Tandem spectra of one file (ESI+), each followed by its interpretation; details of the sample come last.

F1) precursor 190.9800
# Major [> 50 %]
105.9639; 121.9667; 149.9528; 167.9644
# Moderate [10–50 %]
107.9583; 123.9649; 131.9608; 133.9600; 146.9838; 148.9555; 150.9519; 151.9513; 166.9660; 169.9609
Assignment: Likely inorganic or metal-containing ion. Retention time: 882 s.

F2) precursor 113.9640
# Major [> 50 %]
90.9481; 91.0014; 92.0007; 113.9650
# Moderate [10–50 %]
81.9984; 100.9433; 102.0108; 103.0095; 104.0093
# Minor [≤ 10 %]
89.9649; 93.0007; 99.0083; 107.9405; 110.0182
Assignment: Reads as iron adduct ion (FeC2H4NO+). This scan alone may not settle the call. Retention time: 883 s.

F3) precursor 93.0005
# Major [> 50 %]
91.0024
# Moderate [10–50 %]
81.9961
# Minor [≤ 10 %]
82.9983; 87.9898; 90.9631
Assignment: C2H5O2S+; most likely C2H4O2S as [M+H]+. No structure assigned. Much of the strong signal is not assigned to this ion. Retention time: 885 s.

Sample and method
Organism: Citrus sinensis
Instrument: maXis 4G
Preparation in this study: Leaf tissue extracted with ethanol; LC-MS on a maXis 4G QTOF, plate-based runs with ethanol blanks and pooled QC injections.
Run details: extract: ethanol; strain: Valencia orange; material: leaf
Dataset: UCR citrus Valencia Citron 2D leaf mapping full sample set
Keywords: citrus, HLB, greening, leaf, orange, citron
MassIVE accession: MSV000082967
